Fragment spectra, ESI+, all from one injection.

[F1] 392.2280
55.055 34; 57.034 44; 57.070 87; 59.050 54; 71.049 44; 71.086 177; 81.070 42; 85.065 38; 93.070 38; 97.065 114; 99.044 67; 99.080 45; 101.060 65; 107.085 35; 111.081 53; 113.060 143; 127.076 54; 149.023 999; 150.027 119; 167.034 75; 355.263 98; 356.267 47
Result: Ion formula probably C18H34NO8+. (p = 0.76). Elutes at 4.2 min.
Peaks:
- 167.034: C8H7O4+
- 149.023: C8H5O3+
- 127.076: C7H11O2+
- 113.060: C6H9O2+
- 111.081: C7H11O+
- 101.060: C5H9O2+
- 99.080: C6H11O+
- 99.044: C5H7O2+
- 97.065: C6H9O+
- 81.070: C6H9+
- 71.086: C5H11+
- 71.049: C4H7O+
- 59.050: C3H7O+
- 57.070: C4H9+
- 57.034: C3H5O+

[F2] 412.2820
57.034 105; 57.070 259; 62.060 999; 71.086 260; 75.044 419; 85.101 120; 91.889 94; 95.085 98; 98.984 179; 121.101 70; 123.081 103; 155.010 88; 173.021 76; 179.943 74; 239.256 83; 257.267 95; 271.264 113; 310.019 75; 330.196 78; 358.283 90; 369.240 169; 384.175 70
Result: Likely the lipid LPE O-14:0 (C19H42NO6P, [M+H]+). (p = 0.73). Elutes at 4.9 min.
Peaks:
- 369.240: C17H38O6P+ loss of C2H5N
- 271.264: C17H35O2+
- 173.021: C3H10O6P+
- 155.010: C3H8O5P+
- 123.081: C8H11O+
- 121.101: C9H13+
- 98.984: H4O4P+
- 95.085: C7H11+
- 85.101: C6H13+
- 75.044: C3H7O2+
- 71.086: C5H11+
- 62.060: C2H8NO+
- 57.070: C4H9+
- 57.034: C3H5O+

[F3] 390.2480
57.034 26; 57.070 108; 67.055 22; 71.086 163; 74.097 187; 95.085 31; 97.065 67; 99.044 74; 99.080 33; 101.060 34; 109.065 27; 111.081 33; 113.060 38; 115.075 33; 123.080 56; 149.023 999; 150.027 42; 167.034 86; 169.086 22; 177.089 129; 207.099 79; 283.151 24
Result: By mass alone: 123.080 C8H11O+, 99.044 C5H7O2+, 97.065 C6H9O+, 74.097 C4H12N+, 71.086 C5H11+, 57.070 C4H9+. Elutes at 3.7 min.

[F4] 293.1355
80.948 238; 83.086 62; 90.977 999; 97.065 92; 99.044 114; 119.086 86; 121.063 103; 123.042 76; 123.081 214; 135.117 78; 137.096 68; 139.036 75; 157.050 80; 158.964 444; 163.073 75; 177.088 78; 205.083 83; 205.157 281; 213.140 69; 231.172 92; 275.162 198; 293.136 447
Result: Ion formula probably C14H22NaO5+. This ion alone may not settle the call. Elutes at 3.9 min.

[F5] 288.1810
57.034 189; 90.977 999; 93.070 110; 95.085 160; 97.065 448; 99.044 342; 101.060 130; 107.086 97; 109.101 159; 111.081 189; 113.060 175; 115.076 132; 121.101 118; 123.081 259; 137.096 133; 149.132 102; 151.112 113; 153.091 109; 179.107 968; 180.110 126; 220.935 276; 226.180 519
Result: Ion formula probably C14H26NO5+. (p = 0.61). Elutes at 3.8 min.
Peaks:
- 226.180: C13H24NO2+ loss of CH2O3
- 179.107: C11H15O2+
- 153.091: C9H13O2+
- 151.112: C10H15O+
- 149.132: C11H17+
- 137.096: C9H13O+
- 123.081: C8H11O+
- 121.101: C9H13+
- 115.076: C6H11O2+
- 113.060: C6H9O2+
- 111.081: C7H11O+
- 109.101: C8H13+
- 107.086: C8H11+
- 101.060: C5H9O2+
- 99.044: C5H7O2+
- 97.065: C6H9O+
- 95.085: C7H11+
- 93.070: C7H9+
- 57.034: C3H5O+

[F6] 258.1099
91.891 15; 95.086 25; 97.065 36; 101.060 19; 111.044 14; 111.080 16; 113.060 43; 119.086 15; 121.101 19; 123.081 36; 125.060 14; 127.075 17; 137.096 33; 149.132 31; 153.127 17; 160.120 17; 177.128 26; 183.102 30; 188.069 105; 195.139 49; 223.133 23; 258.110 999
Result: Ion formula probably C13H17NNaO3+. (p = 0.55). Elutes at 3.3 min.
Peaks:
- 258.110: C13H17NNaO3+ (precursor)
- 188.069: C9H11NNaO2+ loss of C4H6O
- 183.102: C10H15O3+ loss of C3H2NNa
- 177.128: C12H17O+ loss of CNNaO2
- 153.127: C10H17O+
- 149.132: C11H17+
- 137.096: C9H13O+
- 127.075: C7H11O2+
- 125.060: C7H9O2+
- 123.081: C8H11O+
- 121.101: C9H13+
- 119.086: C9H11+
- 113.060: C6H9O2+
- 111.080: C7H11O+
- 111.044: C6H7O2+
- 101.060: C5H9O2+
- 97.065: C6H9O+
- 95.086: C7H11+

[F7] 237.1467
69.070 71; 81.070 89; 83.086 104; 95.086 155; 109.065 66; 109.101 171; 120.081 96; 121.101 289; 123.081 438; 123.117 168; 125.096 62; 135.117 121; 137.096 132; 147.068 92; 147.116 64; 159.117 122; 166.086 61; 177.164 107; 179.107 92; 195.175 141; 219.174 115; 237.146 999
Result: By mass alone: 159.117 C12H15+, 147.116 C11H15+, 125.096 C8H13O+, 123.117 C9H15+, 123.081 C8H11O+, 121.101 C9H13+, 109.101 C8H13+, 109.065 C7H9O+, 95.086 C7H11+, 83.086 C6H11+, 81.070 C6H9+, 69.070 C5H9+. Elutes at 4.0 min.

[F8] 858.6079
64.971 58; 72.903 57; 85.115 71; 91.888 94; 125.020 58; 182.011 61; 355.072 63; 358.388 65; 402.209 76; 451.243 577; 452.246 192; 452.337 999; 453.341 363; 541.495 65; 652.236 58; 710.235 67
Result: Ion formula probably C50H84NO10+. This ion alone may not settle the call. (p = 0.59). Elutes at 4.0 min.
Peaks:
- 452.337: C26H46NO5+
- 451.243: C35H31+

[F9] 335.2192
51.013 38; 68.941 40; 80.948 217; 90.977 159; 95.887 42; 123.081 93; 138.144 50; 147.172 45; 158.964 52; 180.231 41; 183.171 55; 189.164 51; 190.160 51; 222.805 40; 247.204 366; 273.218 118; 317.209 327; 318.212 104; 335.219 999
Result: Ion formula probably C18H32NaO4+. This scan alone may not settle the call. (p = 0.72). Elutes at 4.8 min.
Peaks:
- 335.219: C18H32NaO4+ (precursor)
- 317.209: C18H30NaO3+ loss of H2O
- 273.218: C17H30NaO+ loss of CH2O3
- 247.204: C15H28NaO+ loss of C3H4O3
- 189.164: C14H21+
- 123.081: C8H11O+

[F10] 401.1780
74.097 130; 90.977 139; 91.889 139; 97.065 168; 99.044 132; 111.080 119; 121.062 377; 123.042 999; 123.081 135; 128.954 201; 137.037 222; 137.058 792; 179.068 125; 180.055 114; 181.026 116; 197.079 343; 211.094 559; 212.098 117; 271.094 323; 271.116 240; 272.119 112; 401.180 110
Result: Ion formula probably C17H30NaO9+. (p = 0.59). Elutes at 3.9 min.
Peaks:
- 401.180: C17H30NaO9+ (precursor)
- 271.116: C11H20NaO6+
- 211.094: C9H16NaO4+
- 197.079: C8H14NaO4+
- 179.068: C8H12NaO3+
- 137.058: C6H10NaO2+
- 123.081: C8H11O+
- 123.042: C5H8NaO2+
- 121.062: C6H10NaO+
- 111.080: C7H11O+
- 99.044: C5H7O2+
- 97.065: C6H9O+

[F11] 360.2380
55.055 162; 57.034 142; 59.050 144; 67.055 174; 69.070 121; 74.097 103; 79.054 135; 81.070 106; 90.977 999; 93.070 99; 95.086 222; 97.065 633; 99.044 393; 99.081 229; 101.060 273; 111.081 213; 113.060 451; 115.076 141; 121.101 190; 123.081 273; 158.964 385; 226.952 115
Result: C18H34NO6+; most likely C18H30O6 as [M+NH4]+. No structure assigned. (p = 0.87). Elutes at 3.9 min.
Peaks:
- 123.081: C8H11O+
- 121.101: C9H13+
- 115.076: C6H11O2+
- 113.060: C6H9O2+
- 111.081: C7H11O+
- 101.060: C5H9O2+
- 99.081: C6H11O+
- 99.044: C5H7O2+
- 97.065: C6H9O+
- 95.086: C7H11+
- 93.070: C7H9+
- 81.070: C6H9+
- 79.054: C6H7+
- 69.070: C5H9+
- 67.055: C5H7+
- 59.050: C3H7O+
- 57.034: C3H5O+
- 55.055: C4H7+

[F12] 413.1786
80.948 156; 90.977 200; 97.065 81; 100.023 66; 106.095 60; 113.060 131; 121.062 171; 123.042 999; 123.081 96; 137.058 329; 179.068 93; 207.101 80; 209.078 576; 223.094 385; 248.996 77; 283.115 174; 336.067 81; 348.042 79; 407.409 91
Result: Ion formula probably C18H30NaO9+. (p = 0.66). Elutes at 3.7 min.
Peaks:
- 283.115: C12H20NaO6+
- 223.094: C10H16NaO4+
- 209.078: C9H14NaO4+
- 207.101: C12H15O3+
- 179.068: C8H12NaO3+
- 137.058: C6H10NaO2+
- 123.081: C8H11O+
- 123.042: C5H8NaO2+
- 121.062: C6H10NaO+
- 113.060: C6H9O2+
- 97.065: C6H9O+

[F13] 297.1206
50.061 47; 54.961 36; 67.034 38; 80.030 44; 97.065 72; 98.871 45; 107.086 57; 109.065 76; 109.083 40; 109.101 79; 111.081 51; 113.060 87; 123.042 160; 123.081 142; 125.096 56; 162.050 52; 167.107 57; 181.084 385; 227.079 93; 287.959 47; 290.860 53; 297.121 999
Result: Ion formula probably C15H18N2NaO3+. (p = 0.65). Elutes at 3.4 min.
Peaks:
- 297.121: C15H18N2NaO3+ (precursor)
- 227.079: C11H12N2NaO2+ loss of C4H6O
- 181.084: C8H14NaO3+
- 167.107: C10H15O2+
- 125.096: C8H13O+
- 123.081: C8H11O+
- 123.042: C5H8NaO2+
- 113.060: C6H9O2+
- 111.081: C7H11O+
- 109.101: C8H13+
- 109.065: C7H9O+
- 107.086: C8H11+
- 97.065: C6H9O+

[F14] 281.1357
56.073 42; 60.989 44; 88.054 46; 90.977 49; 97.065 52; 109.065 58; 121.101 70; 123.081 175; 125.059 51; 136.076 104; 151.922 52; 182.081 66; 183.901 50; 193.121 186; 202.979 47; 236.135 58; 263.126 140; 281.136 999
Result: Ion formula probably C13H22NaO5+. This scan alone may not settle the call. (p = 0.71). Elutes at 3.3 min.
Peaks:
- 281.136: C13H22NaO5+ (precursor)
- 263.126: C13H20NaO4+ loss of H2O
- 193.121: C10H18NaO2+ loss of C3H4O3
- 125.059: C7H9O2+
- 123.081: C8H11O+
- 121.101: C9H13+
- 109.065: C7H9O+
- 97.065: C6H9O+

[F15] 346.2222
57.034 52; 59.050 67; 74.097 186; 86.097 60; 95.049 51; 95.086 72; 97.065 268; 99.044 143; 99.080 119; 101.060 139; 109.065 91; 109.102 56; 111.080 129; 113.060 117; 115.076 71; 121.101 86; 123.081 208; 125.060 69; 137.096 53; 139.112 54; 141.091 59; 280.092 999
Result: Ion formula probably C17H32NO6+. (p = 0.55). Elutes at 3.3 min.
Peaks:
- 141.091: C8H13O2+
- 139.112: C9H15O+
- 137.096: C9H13O+
- 125.060: C7H9O2+
- 123.081: C8H11O+
- 121.101: C9H13+
- 115.076: C6H11O2+
- 113.060: C6H9O2+
- 111.080: C7H11O+
- 109.102: C8H13+
- 109.065: C7H9O+
- 101.060: C5H9O2+
- 99.080: C6H11O+
- 99.044: C5H7O2+
- 97.065: C6H9O+
- 95.086: C7H11+
- 95.049: C6H7O+
- 86.097: C5H12N+
- 74.097: C4H12N+
- 59.050: C3H7O+
- 57.034: C3H5O+

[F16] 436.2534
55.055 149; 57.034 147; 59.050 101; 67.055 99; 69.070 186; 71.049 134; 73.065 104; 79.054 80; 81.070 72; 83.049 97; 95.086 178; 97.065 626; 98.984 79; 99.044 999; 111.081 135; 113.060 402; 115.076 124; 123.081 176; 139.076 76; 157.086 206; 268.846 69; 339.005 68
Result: C20H38NO9+; most likely C20H34O9 as [M+NH4]+. No structure assigned. (p = 0.90). Elutes at 4.9 min.
Peaks:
- 157.086: C8H13O3+
- 139.076: C8H11O2+
- 123.081: C8H11O+
- 115.076: C6H11O2+
- 113.060: C6H9O2+
- 111.081: C7H11O+
- 99.044: C5H7O2+
- 97.065: C6H9O+
- 95.086: C7H11+
- 83.049: C5H7O+
- 81.070: C6H9+
- 79.054: C6H7+
- 73.065: C4H9O+
- 71.049: C4H7O+
- 69.070: C5H9+
- 67.055: C5H7+
- 59.050: C3H7O+
- 57.034: C3H5O+
- 55.055: C4H7+

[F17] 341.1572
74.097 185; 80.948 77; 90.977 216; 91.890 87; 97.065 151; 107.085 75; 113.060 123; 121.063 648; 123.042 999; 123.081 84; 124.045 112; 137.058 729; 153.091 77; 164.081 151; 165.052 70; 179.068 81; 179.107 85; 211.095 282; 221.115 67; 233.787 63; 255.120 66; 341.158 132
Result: Ion formula probably C15H26NaO7+. (p = 0.70). Elutes at 3.9 min.
Peaks:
- 341.158: C15H26NaO7+ (precursor)
- 255.120: C11H20NaO5+ loss of C4H6O2
- 221.115: C11H18NaO3+
- 211.095: C9H16NaO4+
- 179.107: C11H15O2+
- 179.068: C8H12NaO3+
- 165.052: C7H10NaO3+
- 153.091: C9H13O2+
- 137.058: C6H10NaO2+
- 123.081: C8H11O+
- 123.042: C5H8NaO2+
- 121.063: C6H10NaO+
- 113.060: C6H9O2+
- 107.085: C8H11+
- 97.065: C6H9O+

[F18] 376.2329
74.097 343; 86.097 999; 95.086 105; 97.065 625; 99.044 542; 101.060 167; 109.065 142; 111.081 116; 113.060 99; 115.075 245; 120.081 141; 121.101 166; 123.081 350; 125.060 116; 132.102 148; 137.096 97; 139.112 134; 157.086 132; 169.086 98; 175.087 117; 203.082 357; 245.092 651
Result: Ion formula C18H34NO7+; adduct and structure open. This scan alone may not settle the call. (p = 0.97). Elutes at 3.3 min.
Peaks:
- 169.086: C9H13O3+
- 157.086: C8H13O3+
- 139.112: C9H15O+
- 137.096: C9H13O+
- 125.060: C7H9O2+
- 123.081: C8H11O+
- 121.101: C9H13+
- 115.075: C6H11O2+
- 113.060: C6H9O2+
- 111.081: C7H11O+
- 109.065: C7H9O+
- 101.060: C5H9O2+
- 99.044: C5H7O2+
- 97.065: C6H9O+
- 95.086: C7H11+

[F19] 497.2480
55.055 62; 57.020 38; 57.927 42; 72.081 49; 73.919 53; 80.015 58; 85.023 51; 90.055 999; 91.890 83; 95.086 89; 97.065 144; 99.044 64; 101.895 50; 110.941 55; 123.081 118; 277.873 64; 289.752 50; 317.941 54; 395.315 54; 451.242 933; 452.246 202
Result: Mass differences fit CH2O2 to 451.242. By mass alone: 123.081 C8H11O+, 99.044 C5H7O2+, 97.065 C6H9O+, 95.086 C7H11+, 90.055 C3H8NO2+, 55.055 C4H7+. Elutes at 4.0 min.

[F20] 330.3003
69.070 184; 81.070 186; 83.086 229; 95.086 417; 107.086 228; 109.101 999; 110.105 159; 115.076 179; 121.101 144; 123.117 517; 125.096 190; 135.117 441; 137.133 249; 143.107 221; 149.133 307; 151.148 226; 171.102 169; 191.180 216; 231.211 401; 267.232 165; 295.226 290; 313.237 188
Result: Ion formula probably C19H40NO3+. This ion alone may not settle the call. (p = 0.68). Elutes at 4.8 min.
Peaks:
- 267.232: C17H31O2+ loss of C2H9NO
- 231.211: C17H27+ loss of C2H13NO3
- 171.102: C9H15O3+
- 151.148: C11H19+
- 149.133: C11H17+
- 143.107: C8H15O2+
- 137.133: C10H17+
- 135.117: C10H15+
- 125.096: C8H13O+
- 123.117: C9H15+
- 121.101: C9H13+
- 115.076: C6H11O2+
- 109.101: C8H13+
- 107.086: C8H11+
- 95.086: C7H11+
- 83.086: C6H11+
- 81.070: C6H9+
- 69.070: C5H9+

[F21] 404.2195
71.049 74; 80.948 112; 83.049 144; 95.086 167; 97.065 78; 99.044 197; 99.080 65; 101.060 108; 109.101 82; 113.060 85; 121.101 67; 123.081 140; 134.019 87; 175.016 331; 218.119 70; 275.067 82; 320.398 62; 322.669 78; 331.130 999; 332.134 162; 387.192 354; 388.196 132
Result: Mass differences fit NH3 to 387.192. By mass alone: 123.081 C8H11O+, 121.101 C9H13+, 109.101 C8H13+, 101.060 C5H9O2+, 99.044 C5H7O2+, 97.065 C6H9O+, 95.086 C7H11+, 83.049 C5H7O+, 71.049 C4H7O+. Tentative formulas, best first: C19H35NO6P+ (score 0.09, explains 75%). Elutes at 4.7 min.

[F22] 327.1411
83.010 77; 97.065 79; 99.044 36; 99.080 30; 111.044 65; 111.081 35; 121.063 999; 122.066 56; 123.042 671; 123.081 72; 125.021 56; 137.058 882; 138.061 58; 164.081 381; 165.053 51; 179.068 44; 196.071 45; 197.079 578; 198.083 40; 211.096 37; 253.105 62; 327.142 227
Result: C14H24NaO7+; most likely C14H24O7 as [M+Na]+. No structure assigned. (p = 0.75). Elutes at 3.8 min.
Peaks:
- 327.142: C14H24NaO7+ (precursor)
- 253.105: C11H18NaO5+ loss of C3H6O2
- 197.079: C8H14NaO4+
- 179.068: C8H12NaO3+
- 165.053: C7H10NaO3+
- 137.058: C6H10NaO2+
- 125.021: C4H6NaO3+
- 123.081: C8H11O+
- 123.042: C5H8NaO2+
- 121.063: C6H10NaO+
- 111.044: C6H7O2+
- 97.065: C6H9O+
- 83.010: C2H4NaO2+

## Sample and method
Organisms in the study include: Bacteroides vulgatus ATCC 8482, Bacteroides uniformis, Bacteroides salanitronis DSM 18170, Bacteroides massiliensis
MS platform: Q Exactive
Preparation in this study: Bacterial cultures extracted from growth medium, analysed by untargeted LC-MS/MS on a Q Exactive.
Run details: treatment: bile acids added; time: 72 h; strain: Fusobacterium mortiferum; material: bacterial culture
Dataset: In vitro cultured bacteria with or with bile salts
